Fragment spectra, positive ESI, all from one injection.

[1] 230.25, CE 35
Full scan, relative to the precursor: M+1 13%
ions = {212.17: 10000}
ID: Tentative composition C14H32NO+. This spectrum alone may not be enough to confirm it. tR 65.2 min.

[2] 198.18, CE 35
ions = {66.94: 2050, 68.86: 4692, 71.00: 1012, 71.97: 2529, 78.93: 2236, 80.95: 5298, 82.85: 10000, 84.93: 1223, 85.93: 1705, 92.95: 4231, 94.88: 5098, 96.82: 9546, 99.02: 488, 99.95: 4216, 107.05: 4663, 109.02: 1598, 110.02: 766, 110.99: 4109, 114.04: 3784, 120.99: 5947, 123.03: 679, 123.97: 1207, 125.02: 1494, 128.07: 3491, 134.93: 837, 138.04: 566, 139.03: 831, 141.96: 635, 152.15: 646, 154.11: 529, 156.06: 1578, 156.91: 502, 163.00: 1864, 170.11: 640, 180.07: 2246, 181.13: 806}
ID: Tentative composition C12H24NO+. This spectrum alone may not be enough to confirm it. tR 65.2 min.

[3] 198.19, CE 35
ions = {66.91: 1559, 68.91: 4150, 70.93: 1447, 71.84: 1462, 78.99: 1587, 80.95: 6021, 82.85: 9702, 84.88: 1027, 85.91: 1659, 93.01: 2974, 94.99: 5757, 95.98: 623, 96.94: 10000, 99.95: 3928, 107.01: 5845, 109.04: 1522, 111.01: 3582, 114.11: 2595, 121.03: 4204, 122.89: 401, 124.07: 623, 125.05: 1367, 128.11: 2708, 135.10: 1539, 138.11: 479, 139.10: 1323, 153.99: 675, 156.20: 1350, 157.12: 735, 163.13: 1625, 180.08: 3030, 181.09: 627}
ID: Tentative composition C12H24NO+. This spectrum alone may not be enough to confirm it. tR 65.3 min.

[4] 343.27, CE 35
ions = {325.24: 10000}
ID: Tentative composition C20H39O2S+. This spectrum alone may not be enough to confirm it. tR 65.3 min.

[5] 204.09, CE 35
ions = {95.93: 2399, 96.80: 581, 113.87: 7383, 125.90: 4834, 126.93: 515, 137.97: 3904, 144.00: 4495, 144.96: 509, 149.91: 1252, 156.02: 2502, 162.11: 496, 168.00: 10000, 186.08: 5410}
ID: Tentative composition C8H14NO5+. This spectrum alone may not be enough to confirm it. tR 65.3 min.

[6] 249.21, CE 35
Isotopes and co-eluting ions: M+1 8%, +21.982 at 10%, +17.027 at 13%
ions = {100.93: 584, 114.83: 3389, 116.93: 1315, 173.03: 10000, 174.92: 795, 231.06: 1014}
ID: Tentative composition C13H29O4+. This spectrum alone may not be enough to confirm it. tR 65.5 min.

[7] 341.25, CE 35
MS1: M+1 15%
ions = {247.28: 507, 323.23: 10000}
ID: Tentative composition C23H33O2+. This spectrum alone may not be enough to confirm it. Confidence 0.72. tR 65.5 min.

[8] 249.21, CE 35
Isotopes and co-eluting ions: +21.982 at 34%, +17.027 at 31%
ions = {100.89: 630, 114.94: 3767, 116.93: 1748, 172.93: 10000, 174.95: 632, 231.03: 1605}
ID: Tentative composition C13H29O4+. This spectrum alone may not be enough to confirm it. tR 65.6 min.

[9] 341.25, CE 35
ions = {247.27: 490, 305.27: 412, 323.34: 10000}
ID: Tentative composition C23H33O2+. This spectrum alone may not be enough to confirm it. tR 65.7 min.

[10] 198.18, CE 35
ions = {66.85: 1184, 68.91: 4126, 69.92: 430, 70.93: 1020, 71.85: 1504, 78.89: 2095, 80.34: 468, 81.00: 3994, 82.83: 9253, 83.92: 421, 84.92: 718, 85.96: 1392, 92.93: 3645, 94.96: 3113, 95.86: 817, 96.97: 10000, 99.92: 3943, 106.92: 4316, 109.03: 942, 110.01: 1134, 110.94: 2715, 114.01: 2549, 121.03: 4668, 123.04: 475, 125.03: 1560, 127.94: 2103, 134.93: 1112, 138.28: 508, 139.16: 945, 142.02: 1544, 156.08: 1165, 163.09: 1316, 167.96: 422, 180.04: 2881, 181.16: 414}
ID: Tentative composition C12H24NO+. This spectrum alone may not be enough to confirm it. tR 65.7 min.

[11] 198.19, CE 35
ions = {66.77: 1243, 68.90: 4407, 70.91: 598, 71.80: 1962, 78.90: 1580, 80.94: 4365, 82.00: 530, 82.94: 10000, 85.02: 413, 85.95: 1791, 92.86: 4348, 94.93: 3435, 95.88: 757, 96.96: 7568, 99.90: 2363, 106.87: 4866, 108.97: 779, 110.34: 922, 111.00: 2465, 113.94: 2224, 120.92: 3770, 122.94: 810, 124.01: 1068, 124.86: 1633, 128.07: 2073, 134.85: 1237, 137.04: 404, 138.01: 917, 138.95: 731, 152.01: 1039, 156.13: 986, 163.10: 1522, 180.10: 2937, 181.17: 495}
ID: Tentative composition C12H24NO+. This spectrum alone may not be enough to confirm it. tR 65.8 min.

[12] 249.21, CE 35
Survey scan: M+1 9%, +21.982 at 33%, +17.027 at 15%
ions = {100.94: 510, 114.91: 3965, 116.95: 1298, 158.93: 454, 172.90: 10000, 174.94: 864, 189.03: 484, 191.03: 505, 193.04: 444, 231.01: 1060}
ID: Tentative composition C13H29O4+. This spectrum alone may not be enough to confirm it. tR 66.0 min.

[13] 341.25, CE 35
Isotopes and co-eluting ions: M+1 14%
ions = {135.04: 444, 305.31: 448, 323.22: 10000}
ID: Tentative composition C23H33O2+. This spectrum alone may not be enough to confirm it. tR 66.1 min.

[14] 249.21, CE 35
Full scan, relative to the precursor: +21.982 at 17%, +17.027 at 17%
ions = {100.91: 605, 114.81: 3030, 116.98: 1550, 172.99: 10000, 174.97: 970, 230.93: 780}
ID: Tentative composition C13H29O4+. This spectrum alone may not be enough to confirm it. tR 66.1 min.

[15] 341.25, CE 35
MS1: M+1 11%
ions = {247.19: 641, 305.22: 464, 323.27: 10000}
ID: Tentative composition C23H33O2+. This spectrum alone may not be enough to confirm it. tR 66.1 min.

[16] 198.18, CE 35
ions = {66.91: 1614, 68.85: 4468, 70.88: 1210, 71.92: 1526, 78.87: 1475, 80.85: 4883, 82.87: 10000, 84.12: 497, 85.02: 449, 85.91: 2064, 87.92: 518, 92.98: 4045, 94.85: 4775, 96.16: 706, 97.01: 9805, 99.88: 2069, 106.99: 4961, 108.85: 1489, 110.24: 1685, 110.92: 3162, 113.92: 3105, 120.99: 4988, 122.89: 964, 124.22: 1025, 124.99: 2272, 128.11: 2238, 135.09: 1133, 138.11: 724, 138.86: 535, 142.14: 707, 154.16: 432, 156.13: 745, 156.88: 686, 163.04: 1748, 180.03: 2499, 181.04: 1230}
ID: Tentative composition C12H24NO+. This spectrum alone may not be enough to confirm it. tR 66.2 min.

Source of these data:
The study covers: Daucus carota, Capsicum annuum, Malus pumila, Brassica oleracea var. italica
Mass spectrometer: LTQ-FT (Thermo Fisher Scientific)
This injection: organism: Vitis sp.; isolate: KDRI2022_SE62_KP007; tissue: flesh of fruit
Project: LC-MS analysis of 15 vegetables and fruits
